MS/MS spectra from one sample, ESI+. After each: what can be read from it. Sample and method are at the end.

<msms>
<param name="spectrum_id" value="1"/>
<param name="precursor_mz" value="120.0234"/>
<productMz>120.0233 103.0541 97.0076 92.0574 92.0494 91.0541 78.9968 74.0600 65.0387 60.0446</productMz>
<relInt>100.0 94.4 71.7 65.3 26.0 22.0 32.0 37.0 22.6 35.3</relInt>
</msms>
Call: By mass alone: 60.0446 C2H6NO+. RT = 1.8 min

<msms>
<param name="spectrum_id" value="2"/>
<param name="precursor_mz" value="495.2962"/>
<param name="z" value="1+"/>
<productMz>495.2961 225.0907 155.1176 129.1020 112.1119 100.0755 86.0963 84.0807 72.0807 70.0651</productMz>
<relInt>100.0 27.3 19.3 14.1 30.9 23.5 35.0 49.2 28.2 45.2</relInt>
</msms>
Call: C28H39N4O4+; most likely C28H38N4O4 as [M+H]+. No structure assigned. RT = 2.2 min.
Chance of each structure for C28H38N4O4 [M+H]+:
O=C1CC2NCCCNCCCCN(CCCN1)C(=O)CCc1ccc(O)c(c1)Oc1ccc2cc1 (in silico), p=0.17
not listed, p=0.83

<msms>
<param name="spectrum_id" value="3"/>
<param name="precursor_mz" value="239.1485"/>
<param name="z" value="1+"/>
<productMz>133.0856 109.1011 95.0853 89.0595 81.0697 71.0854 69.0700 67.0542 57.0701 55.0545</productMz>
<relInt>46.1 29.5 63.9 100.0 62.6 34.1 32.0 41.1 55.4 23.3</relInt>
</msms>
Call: By mass alone: 133.0856 C6H13O3+, 89.0595 C4H9O2+, 57.0701 C4H9+. Possible markers: 133.0856 (polyethylene glycol unit), 89.0595 (polyethylene glycol unit). RT = 1.5 min

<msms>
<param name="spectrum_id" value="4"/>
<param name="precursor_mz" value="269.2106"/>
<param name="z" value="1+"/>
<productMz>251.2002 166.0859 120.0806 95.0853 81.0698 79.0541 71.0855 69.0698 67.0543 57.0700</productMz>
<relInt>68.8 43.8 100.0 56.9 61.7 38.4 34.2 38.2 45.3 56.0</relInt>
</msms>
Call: Precursor loses H2O to 251.2002. By mass alone: 95.0853 C7H11+, 81.0698 C6H9+, 57.0700 C4H9+. RT = 1.6 min

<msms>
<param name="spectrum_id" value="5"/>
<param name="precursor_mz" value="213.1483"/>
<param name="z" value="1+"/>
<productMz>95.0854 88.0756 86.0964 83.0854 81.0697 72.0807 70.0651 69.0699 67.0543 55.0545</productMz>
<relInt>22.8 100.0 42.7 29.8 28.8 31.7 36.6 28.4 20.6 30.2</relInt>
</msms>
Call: By mass alone: 83.0854 C6H11+, 81.0697 C6H9+, 55.0545 C4H7+. RT = 2.0 min

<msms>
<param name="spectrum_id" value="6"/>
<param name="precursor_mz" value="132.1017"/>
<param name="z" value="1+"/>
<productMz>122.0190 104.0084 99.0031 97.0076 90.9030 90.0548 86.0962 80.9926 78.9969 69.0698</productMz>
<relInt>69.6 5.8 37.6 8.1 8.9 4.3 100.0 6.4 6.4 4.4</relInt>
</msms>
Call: Precursor loses CH2O2 to 86.0962. C6H14NO2+; most likely C6H13NO2 as [M+H]+. No structure assigned. Some main peaks are unassigned, so the spectrum may be mixed. RT = 2.0 min

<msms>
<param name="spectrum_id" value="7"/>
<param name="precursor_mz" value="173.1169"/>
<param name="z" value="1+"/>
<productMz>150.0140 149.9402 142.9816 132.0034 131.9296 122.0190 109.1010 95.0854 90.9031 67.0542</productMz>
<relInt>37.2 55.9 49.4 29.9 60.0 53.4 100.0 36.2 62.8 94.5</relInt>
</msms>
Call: Precursor loses CH2O2 + H2O to 109.1010. Peaks explained: 109.1010 C8H13+, 95.0854 C7H11+, 67.0542 C5H7+. C9H17O3+; most likely C9H16O3 as [M+H]+. No structure assigned. Some main peaks are unassigned, so the spectrum may be mixed. RT = 1.7 min

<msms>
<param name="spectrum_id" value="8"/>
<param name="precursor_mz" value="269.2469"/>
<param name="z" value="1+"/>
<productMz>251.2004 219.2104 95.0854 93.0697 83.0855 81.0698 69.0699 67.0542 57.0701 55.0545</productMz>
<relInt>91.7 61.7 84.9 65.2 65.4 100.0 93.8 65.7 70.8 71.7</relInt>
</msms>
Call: Fragments: 95.0854 C7H11+, 81.0698 C6H9+, 69.0699 C5H9+, 55.0545 C4H7+. C17H33O2+; most likely C17H32O2 as [M+H]+. No structure assigned. RT = 3.2 min

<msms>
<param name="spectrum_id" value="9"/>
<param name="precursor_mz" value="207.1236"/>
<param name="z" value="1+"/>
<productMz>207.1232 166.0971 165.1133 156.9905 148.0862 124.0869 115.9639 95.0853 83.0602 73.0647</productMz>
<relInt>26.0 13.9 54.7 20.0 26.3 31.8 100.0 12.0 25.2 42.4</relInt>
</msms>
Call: Precursor loses C2H2O to 165.1133. Peaks explained: 166.0971 C8H12N3O+, 165.1133 C8H13N4+, 148.0862 C8H10N3+, 124.0869 C6H10N3+, 83.0602 C4H7N2+, 73.0647 C4H9O+. Best ion formula, uncertain: C10H15N4O+. RT = 3.7 min

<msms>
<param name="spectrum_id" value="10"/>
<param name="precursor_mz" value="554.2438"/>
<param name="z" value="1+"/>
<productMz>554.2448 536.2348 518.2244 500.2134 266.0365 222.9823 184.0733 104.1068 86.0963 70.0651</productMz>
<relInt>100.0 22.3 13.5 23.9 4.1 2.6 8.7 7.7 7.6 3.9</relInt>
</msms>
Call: Precursor loses H2O to 536.2348, 2 H2O to 518.2244, 3 H2O to 500.2134. By mass alone: 104.1068 C5H14NO+, 86.0963 C5H12N+, 70.0651 C4H8N+. Possible markers: 104.1068 (choline), 70.0651 (proline immonium). Tentative formulas, best first: C27H41ClN3O5S+ (score 0.09, explains 100%). RT = 2.6 min

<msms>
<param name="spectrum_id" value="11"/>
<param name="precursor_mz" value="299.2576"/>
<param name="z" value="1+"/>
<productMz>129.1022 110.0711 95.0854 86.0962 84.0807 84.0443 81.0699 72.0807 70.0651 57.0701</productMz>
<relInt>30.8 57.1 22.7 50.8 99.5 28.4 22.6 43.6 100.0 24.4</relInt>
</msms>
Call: By mass alone: 86.0962 C5H12N+, 84.0807 C5H10N+, 70.0651 C4H8N+. Possible markers: 86.0962 (leucine or isoleucine immonium), 84.0807 (lysine or pipecolate immonium), 70.0651 (proline immonium). RT = 2.0 min

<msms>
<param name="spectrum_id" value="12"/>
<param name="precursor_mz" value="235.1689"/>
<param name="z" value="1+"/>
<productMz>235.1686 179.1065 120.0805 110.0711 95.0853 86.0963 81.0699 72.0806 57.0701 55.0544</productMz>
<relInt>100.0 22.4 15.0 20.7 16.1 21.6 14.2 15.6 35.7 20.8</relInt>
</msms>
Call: Precursor loses C4H8 to 179.1065. By mass alone: 86.0963 C5H12N+, 57.0701 C4H9+, 55.0544 C4H7+. Possible markers: 86.0963 (leucine or isoleucine immonium). RT = 2.0 min

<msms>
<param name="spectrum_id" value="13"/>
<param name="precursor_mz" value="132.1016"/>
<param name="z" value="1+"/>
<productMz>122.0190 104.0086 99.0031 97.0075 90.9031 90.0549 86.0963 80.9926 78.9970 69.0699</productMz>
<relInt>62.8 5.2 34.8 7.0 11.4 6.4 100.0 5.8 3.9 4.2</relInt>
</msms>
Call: Precursor loses CH2O2 to 86.0963. Ion formula C6H14NO2+; adduct and structure open. Possibly formed in the source. Some main peaks are unassigned, so the spectrum may be mixed. RT = 1.5 min

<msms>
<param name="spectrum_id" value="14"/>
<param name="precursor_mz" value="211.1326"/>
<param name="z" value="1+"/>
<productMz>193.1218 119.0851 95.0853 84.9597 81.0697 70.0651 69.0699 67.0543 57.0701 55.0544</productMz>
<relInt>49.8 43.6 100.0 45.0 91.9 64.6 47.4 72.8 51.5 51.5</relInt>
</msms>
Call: Precursor loses H2O to 193.1218. By mass alone: 95.0853 C7H11+, 81.0697 C6H9+, 67.0543 C5H7+. RT = 1.6 min

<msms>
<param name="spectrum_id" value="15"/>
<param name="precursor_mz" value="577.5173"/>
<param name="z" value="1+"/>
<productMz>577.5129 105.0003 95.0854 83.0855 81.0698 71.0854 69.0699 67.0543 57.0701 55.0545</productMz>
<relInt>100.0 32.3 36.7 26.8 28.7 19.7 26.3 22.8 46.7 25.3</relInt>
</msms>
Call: By mass alone: 95.0854 C7H11+, 81.0698 C6H9+, 57.0701 C4H9+. RT = 3.8 min

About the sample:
Instrument: Q Exactive
Study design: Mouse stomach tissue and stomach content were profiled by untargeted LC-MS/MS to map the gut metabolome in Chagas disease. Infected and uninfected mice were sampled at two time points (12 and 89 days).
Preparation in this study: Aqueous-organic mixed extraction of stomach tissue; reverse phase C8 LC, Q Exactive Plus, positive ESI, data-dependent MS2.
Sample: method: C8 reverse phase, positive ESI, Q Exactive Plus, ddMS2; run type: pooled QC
Study: Mice GIMap Stomach Positive
MassIVE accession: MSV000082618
